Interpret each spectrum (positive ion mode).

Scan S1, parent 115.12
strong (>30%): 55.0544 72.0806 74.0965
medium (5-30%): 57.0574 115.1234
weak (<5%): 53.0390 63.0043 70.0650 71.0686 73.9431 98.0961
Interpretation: Formula: undetermined. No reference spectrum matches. Elutes at 4.7 min.

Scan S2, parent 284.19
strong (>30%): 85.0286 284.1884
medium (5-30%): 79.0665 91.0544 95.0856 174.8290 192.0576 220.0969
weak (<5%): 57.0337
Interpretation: Fragments with one fitting formula: 95.0856 C7H11+, 91.0544 C7H7+. Often a marker: 91.0544 (benzyl or tropylium); isomers are possible. Formula: undetermined. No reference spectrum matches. Elutes at 4.7 min.

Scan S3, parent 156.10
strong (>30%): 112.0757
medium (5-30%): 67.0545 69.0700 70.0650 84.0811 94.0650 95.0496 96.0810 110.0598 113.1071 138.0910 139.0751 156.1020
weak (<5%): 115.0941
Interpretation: Fragments with one fitting formula: 138.0910 C8H12NO+, 112.0757 C6H10NO+, 110.0598 C6H8NO+, 94.0650 C6H8N+, 84.0811 C5H10N+, 70.0650 C4H8N+. Formula: undetermined. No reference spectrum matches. Elutes at 4.7 min.

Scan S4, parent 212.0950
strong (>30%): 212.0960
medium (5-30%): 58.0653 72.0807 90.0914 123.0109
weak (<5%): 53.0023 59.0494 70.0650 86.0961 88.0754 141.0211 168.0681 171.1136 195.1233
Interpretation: Fragments with one fitting formula: 90.0914 C4H12NO+, 88.0754 C4H10NO+, 72.0807 C4H10N+, 59.0494 C3H7O+, 58.0653 C3H8N+. Formula: undetermined. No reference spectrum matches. Elutes at 4.7 min.

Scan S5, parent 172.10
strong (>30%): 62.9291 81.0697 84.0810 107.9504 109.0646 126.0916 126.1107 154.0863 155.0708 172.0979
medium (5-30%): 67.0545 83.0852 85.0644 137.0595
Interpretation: Formula: undetermined. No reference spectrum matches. Elutes at 4.7 min.

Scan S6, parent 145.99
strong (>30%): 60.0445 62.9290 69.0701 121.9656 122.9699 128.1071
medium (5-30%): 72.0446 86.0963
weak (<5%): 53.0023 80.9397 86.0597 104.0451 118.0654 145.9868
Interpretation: Reads as inorganic or metal-containing ion. (p = 0.80). Elutes at 4.7 min.

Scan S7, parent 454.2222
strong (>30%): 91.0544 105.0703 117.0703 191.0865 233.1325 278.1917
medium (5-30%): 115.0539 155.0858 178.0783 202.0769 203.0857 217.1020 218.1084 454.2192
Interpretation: Fragments with one fitting formula: 155.0858 C12H11+, 117.0703 C9H9+, 115.0539 C9H7+, 105.0703 C8H9+, 91.0544 C7H7+. Often a marker: 91.0544 (benzyl or tropylium); isomers are possible. Formula: undetermined. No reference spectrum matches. Elutes at 4.7 min.

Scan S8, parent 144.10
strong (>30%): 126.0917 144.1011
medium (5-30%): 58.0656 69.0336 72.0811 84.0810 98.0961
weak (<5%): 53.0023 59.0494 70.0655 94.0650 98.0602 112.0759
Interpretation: Fragments with one fitting formula: 98.0961 C6H12N+, 72.0811 C4H10N+, 70.0655 C4H8N+. Formula: undetermined. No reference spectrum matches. Elutes at 4.7 min.

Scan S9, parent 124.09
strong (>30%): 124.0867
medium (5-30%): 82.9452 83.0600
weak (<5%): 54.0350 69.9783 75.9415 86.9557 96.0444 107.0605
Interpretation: Formula: undetermined. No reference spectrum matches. Elutes at 4.7 min.

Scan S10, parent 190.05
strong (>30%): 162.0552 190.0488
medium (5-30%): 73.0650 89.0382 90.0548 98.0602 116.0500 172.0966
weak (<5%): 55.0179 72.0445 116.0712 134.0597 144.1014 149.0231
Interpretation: Fragments with one fitting formula: 89.0382 C7H5+. Formula: undetermined. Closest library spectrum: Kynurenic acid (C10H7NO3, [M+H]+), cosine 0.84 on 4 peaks; too weak to name it. Elutes at 4.8 min.

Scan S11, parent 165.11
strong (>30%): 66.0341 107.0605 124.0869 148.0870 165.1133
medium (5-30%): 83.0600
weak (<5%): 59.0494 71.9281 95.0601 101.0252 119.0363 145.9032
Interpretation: Fragments with one fitting formula: 83.0600 C4H7N2+. Formula: undetermined. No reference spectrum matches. Elutes at 4.8 min.

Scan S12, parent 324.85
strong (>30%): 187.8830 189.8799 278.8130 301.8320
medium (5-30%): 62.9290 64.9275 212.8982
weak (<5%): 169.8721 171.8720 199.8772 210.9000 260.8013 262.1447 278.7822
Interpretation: Reads as inorganic or metal-containing ion. (p = 0.80). Elutes at 4.8 min.

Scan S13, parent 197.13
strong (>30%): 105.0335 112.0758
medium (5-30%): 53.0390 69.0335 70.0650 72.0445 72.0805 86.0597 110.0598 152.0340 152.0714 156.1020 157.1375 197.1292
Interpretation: Fragments with one fitting formula: 156.1020 C8H14NO2+, 112.0758 C6H10NO+, 110.0598 C6H8NO+, 86.0597 C4H8NO+, 72.0805 C4H10N+, 72.0445 C3H6NO+, 70.0650 C4H8N+, 69.0335 C4H5O+, 53.0390 C4H5+. Often a marker: 70.0650 (proline immonium); isomers are possible. Formula: undetermined. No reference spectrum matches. Elutes at 4.8 min.

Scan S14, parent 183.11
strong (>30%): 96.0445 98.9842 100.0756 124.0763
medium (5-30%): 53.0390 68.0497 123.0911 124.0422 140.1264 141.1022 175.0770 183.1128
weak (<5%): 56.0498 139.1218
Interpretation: Fragments with one fitting formula: 141.1022 C7H13N2O+, 100.0756 C5H10NO+. Formula: undetermined. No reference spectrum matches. Elutes at 4.8 min.

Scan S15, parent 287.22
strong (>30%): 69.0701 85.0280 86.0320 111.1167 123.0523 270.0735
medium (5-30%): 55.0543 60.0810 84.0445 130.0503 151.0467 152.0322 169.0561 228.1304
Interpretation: Fragments with one fitting formula: 111.1167 C8H15+, 85.0280 C4H5O2+, 84.0445 C4H6NO+, 69.0701 C5H9+, 60.0810 C3H10N+, 55.0543 C4H7+. Often a marker: 85.0280 (the acylcarnitine marker), 84.0445 (glutamate or glutamine fragment); isomers are possible. Formula: undetermined. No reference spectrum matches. Elutes at 4.8 min.

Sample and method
Sample origin: Homo sapiens
Acquired on: Q Exactive
Preparation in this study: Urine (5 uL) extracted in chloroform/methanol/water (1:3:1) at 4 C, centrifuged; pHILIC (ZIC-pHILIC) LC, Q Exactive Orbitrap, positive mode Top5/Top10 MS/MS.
Sample: clinical group: resistant hypertension patients; material: urine; method: pHILIC, Q Exactive, positive mode MS/MS; extract: chloroform/methanol/water (1:3:1); smoking: NonSmoker
Title: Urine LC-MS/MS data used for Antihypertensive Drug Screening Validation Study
